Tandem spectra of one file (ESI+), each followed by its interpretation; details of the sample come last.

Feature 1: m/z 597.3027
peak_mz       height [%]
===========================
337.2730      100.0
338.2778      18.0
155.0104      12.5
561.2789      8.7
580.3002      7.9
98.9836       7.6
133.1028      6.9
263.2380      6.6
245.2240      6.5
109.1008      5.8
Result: A weak lead: LPI 18:2, C27H49O12P, [M+H]+. RT = 6.1 min.
Peaks: m/z 561.2789 C27H46O10P+ (loss of 2 H2O); m/z 337.2730 C21H37O3+; m/z 263.2380 C18H31O+; m/z 155.0104 C3H8O5P+; m/z 109.1008 C8H13+; m/z 98.9836 H4O4P+

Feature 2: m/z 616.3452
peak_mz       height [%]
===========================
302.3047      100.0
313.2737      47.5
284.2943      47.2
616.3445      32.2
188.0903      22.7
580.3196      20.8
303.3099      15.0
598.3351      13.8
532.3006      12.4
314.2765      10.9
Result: C27H55NO12P+; most likely C27H54NO12P as [M+H]+. No structure assigned. A better scan would help confirm this. RT = 6.4 min.
Peaks: m/z 616.3445 precursor; m/z 598.3351 C27H53NO11P+ (loss of H2O); m/z 313.2737 C19H37O3+; m/z 302.3047 C18H40NO2+; m/z 284.2943 C18H38NO+
Possible structures for C27H54NO12P [M+H]+ (probability): CCCCCCCCCCCCCCCC(=O)OCC(O)COP(=O)(O)OCCNCC1(O)OCC(O)C(O)C1O (28%); CCCCCCCCCCCCCCCC(=O)OC(CO)COP(=O)(O)OCCNCC1(O)OCC(O)C(O)C1O (9%); not listed (63%)

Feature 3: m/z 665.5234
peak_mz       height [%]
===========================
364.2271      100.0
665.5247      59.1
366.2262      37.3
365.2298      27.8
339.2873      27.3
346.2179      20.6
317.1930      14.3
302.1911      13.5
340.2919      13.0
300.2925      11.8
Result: Formula candidates: C35H74N2O7P+ 0.20. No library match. RT = 6.5 min

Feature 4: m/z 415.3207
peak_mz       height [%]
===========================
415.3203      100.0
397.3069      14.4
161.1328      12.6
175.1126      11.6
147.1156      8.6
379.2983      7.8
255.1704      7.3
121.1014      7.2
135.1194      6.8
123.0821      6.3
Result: The ion is C27H43O3+. RT = 6.8 min

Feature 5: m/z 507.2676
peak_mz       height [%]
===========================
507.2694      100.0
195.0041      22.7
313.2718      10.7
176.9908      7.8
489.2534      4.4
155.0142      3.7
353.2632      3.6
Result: A weak lead: LPG 16:0, C22H45O9P, [M+Na]+. A better scan would help confirm this. RT = 7.0 min.
Peaks: m/z 507.2694 precursor; m/z 313.2718 C19H37O3+

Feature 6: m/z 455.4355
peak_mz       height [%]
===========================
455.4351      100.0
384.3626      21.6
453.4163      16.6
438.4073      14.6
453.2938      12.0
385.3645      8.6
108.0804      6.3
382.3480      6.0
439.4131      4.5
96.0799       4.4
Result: Losses from the precursor: NH3 to 438.4073. By mass alone: 108.0804 C7H10N+. No confident formula. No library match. RT = 7.2 min

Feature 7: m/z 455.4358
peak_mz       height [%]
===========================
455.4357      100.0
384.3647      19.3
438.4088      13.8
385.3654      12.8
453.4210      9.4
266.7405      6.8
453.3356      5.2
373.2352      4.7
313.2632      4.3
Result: Ion formula probably C31H55N2+. RT = 7.7 min

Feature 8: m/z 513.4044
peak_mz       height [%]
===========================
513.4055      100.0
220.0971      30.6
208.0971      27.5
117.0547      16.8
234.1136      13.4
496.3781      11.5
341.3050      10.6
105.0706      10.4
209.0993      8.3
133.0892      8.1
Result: Losses from the precursor: NH3 to 496.3781. Formula candidates: C32H53N2O3+ 0.85. Under C32H53N2O3+: fragments: 496.3781 C32H50NO3+, 341.3050 C21H41O3+, 234.1136 C13H16NO3+, 220.0971 C12H14NO3+, 208.0971 C11H14NO3+, 117.0547 C5H9O3+, 105.0706 C8H9+. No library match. RT = 8.0 min

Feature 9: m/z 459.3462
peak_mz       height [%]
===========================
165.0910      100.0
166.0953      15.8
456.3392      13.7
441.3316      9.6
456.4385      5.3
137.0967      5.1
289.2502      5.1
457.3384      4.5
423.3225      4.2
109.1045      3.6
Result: By mass alone: 137.0967 C9H13O+. Formula candidates: C24H47N2O6+ 0.17. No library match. RT = 8.1 min

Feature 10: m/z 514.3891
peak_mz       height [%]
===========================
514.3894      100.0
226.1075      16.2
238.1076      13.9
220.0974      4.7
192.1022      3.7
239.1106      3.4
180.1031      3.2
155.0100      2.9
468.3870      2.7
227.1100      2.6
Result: No confident formula. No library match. RT = 8.3 min

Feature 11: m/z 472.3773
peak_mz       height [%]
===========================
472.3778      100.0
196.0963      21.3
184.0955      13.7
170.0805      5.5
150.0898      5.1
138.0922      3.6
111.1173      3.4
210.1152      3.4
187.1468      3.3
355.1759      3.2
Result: Formula candidates: C30H50NO3+ 0.54. Top candidate: [M+H]+ of C30H49NO3. Under C30H50NO3+: fragments: 196.0963 C10H14NO3+, 187.1468 C14H19+, 184.0955 C9H14NO3+, 170.0805 C8H12NO3+, 138.0922 C8H12NO+, 111.1173 C8H15+. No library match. RT = 8.3 min

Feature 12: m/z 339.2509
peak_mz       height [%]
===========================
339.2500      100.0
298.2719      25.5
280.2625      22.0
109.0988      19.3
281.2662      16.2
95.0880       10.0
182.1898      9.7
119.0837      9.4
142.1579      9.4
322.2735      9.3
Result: The ion is C18H36NaO4+. This ion alone may not settle the call. RT = 8.5 min

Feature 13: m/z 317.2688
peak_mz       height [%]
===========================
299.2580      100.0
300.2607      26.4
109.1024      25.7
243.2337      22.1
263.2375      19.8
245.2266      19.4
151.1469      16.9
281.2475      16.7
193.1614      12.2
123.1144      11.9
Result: Losses from the precursor: H2O to 299.2580, 2 H2O to 281.2475, 3 H2O to 263.2375. Formula candidates: C18H37O4+ 0.83. Top candidate: [M+H]+ of C18H36O4. Under C18H37O4+: assigned ions: 299.2580 C18H35O3+, 281.2475 C18H33O2+, 263.2375 C18H31O+, 245.2266 C18H29+. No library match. RT = 8.5 min

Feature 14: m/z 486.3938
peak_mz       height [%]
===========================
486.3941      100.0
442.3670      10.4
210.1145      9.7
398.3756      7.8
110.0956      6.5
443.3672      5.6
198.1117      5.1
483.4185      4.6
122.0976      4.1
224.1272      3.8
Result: Formula candidates: C26H52N3O5+ 0.08. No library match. RT = 8.6 min

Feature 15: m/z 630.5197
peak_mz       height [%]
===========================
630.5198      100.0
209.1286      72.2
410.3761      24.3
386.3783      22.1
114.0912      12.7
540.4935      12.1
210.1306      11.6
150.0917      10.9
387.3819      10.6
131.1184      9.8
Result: By mass alone: 150.0917 C9H12NO+, 131.1184 C6H15N2O+. No confident formula. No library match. RT = 8.7 min

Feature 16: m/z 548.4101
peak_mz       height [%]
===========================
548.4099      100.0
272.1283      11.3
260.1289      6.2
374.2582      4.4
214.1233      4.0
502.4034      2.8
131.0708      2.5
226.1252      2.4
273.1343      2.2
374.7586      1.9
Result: Losses from the precursor: CH2O2 to 502.4034. By mass alone: 131.0708 C6H11O3+. No confident formula. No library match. RT = 8.7 min

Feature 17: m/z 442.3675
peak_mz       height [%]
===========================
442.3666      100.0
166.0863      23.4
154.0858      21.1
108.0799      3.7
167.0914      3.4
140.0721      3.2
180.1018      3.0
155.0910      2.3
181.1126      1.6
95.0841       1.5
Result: Formula candidates: C29H48NO2+ 0.69. Top candidate: [M+H]+ of C29H47NO2. Under C29H48NO2+: fragments: 180.1018 C10H14NO2+, 166.0863 C9H12NO2+, 154.0858 C8H12NO2+, 108.0799 C7H10N+. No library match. RT = 8.7 min

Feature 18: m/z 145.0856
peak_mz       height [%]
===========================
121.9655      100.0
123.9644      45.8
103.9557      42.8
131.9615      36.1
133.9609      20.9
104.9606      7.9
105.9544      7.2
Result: Ion formula probably C7H13O3+. Some main peaks are unassigned, so the spectrum may be mixed. RT = 8.8 min

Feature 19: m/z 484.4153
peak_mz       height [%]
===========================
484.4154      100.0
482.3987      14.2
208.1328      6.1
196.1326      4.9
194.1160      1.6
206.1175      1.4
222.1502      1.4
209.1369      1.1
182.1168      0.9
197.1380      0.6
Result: Formula candidates: C32H54NO2+ 0.89. Top candidate: [M+H]+ of C32H53NO2. Under C32H54NO2+: fragment formulas: 222.1502 C13H20NO2+, 208.1328 C12H18NO2+, 206.1175 C12H16NO2+, 196.1326 C11H18NO2+, 182.1168 C10H16NO2+. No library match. RT = 8.9 min

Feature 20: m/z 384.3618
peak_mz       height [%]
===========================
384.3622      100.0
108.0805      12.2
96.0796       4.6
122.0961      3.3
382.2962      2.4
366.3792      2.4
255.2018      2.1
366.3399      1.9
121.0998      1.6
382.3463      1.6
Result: By mass alone: 122.0961 C8H12N+, 108.0805 C7H10N+. No confident formula. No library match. RT = 8.9 min

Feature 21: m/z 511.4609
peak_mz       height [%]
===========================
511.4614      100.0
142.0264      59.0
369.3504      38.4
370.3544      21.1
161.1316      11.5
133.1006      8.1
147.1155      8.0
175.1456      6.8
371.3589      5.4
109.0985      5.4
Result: By mass alone: 133.1006 C10H13+. No confident formula. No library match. RT = 9.0 min

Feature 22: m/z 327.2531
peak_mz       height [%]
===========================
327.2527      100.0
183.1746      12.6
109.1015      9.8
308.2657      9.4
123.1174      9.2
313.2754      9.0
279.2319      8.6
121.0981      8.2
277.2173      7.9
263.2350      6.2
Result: Ion formula probably C19H35O4+. RT = 9.1 min.
Peaks: m/z 327.2527 precursor; m/z 279.2319 C18H31O2+ (loss of CH4O2); m/z 277.2173 C18H29O2+ (loss of CH6O2); m/z 263.2350 C18H31O+ (loss of CH2O2 + H2O); m/z 183.1746 C12H23O+; m/z 123.1174 C9H15+; m/z 109.1015 C8H13+

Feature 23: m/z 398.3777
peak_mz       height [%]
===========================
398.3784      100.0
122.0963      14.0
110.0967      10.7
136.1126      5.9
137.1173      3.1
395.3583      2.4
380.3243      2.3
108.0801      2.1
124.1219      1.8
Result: Ion formula probably C28H48N+. RT = 9.3 min.
Peaks: m/z 398.3784 precursor; m/z 136.1126 C9H14N+; m/z 122.0963 C8H12N+; m/z 110.0967 C7H12N+; m/z 108.0801 C7H10N+
Possible structures for C28H47N [M+H]+ (probability): CN=C1C=C2CCC3C(CCC4(C)C(C(C)CCCC(C)C)CCC34)C2(C)CC1 (11%); Cc1cn(CCCCCCCCCCCCCCCC2CC3C=CC2C3)cc1C (6%); not listed (83%)

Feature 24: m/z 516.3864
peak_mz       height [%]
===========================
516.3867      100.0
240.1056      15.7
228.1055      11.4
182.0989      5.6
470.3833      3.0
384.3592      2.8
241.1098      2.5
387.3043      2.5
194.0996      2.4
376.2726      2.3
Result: No confident formula. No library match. RT = 9.5 min

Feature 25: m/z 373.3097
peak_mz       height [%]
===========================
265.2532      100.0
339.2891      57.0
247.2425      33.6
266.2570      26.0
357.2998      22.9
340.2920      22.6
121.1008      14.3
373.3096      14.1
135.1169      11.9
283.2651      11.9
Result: Ion formula probably C25H41O2+. RT = 9.5 min.
Peaks: m/z 373.3096 precursor; m/z 283.2651 C18H35O2+ (loss of C7H6); m/z 265.2532 C18H33O+; m/z 247.2425 C18H31+; m/z 135.1169 C10H15+; m/z 121.1008 C9H13+

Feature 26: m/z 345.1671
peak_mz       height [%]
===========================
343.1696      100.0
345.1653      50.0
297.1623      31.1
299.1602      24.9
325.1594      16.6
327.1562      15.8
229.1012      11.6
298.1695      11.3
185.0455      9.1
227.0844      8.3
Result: Losses from the precursor: H2O to 327.1562, HF to 325.1594, CH2O2 to 299.1602, CH4S to 297.1623. No confident formula. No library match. RT = 9.5 min

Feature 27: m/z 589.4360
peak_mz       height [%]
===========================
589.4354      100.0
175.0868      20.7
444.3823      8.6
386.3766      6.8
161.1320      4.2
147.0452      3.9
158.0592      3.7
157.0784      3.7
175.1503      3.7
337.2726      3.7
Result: By mass alone: 161.1320 C12H17+. No confident formula. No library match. RT = 9.5 min

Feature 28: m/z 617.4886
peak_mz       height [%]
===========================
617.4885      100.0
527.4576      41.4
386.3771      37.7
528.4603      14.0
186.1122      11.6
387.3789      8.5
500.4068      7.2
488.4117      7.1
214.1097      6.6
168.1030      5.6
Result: By mass alone: 168.1030 C9H14NO2+. No confident formula. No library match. RT = 9.7 min

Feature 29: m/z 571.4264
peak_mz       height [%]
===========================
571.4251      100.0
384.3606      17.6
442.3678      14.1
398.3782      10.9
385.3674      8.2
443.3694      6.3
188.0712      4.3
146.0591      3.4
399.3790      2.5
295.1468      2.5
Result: No confident formula. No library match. RT = 9.8 min

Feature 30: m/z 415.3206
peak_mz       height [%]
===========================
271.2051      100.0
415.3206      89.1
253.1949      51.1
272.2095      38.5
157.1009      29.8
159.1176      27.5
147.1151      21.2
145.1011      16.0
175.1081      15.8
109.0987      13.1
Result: Likely diosgenin, CC1CCC2(OC1)OC1CC3C4CC=C5CC(O)CCC5(C)C4CCC3(C)C1C2C or a close isomer (C27H42O3, [M+H]+). RT = 9.9 min.
Peaks: m/z 415.3206 precursor; m/z 271.2051 C19H27O+; m/z 253.1949 C19H25+; m/z 159.1176 C12H15+; m/z 157.1009 C12H13+; m/z 145.1011 C11H13+
Possible structures for C27H42O3 [M+H]+ (probability): diosgenin, CC1CCC2(OC1)OC1CC3C4CC=C5CC(O)CCC5(C)C4CCC3(C)C1C2C (42%); CC1CCC2(OC1)OC1CC3C4CC(O)C5CC=CCC5(C)C4CCC3(C)C1C2C (7%); Pseudodiosgenin, CC1=C(CCC(C)CO)OC2CC3C4CC=C5CC(O)CCC5(C)C4CCC3(C)C12 (4%); not listed (47%)

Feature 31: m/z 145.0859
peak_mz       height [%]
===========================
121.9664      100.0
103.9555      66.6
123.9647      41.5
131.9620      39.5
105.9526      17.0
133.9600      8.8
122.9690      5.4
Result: Ion formula probably C7H13O3+. Some main peaks are unassigned, so the spectrum may be mixed. RT = 10.1 min

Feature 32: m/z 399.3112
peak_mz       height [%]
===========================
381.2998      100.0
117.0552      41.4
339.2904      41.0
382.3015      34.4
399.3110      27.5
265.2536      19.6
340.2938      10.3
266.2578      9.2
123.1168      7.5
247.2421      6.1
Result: Ion formula probably C23H43O5+. RT = 10.3 min.
Peaks: m/z 399.3110 precursor; m/z 381.2998 C23H41O4+ (loss of H2O); m/z 339.2904 C21H39O3+ (loss of C2H4O2); m/z 265.2536 C18H33O+; m/z 247.2421 C18H31+; m/z 123.1168 C9H15+; m/z 117.0552 C5H9O3+

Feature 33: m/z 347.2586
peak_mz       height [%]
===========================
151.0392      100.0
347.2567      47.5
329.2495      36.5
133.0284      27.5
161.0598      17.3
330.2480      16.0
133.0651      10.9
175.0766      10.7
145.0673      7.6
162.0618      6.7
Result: [M+H]+ of C22H34O3; a weak lead is Ginkgolic acid, CCCCCCC=CCCCCCCCc1cccc(O)c1C(=O)O or something close to it. RT = 10.5 min.
Peaks: m/z 347.2567 precursor; m/z 329.2495 C22H33O2+ (loss of H2O); m/z 161.0598 C10H9O2+; m/z 151.0392 C8H7O3+; m/z 133.0651 C9H9O+; m/z 133.0284 C8H5O2+
Possible structures for C22H34O3 [M+H]+ (probability): Ginkgolic acid, CCCCCCC=CCCCCCCCc1cccc(O)c1C(=O)O (65%); not listed (35%)

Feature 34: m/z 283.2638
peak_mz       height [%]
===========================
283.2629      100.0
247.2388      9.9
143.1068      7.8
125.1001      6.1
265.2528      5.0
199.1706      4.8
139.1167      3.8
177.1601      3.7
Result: C18H35O2+; most likely C18H34O2 as [M+H]+. No structure assigned. RT = 10.6 min

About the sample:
Species: Homo sapiens
Mass spectrometer: maXis
Study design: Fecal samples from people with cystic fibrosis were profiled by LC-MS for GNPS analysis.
Material: feces
Clinical group: cystic fibrosis
Dataset: CF Fecal study
Repository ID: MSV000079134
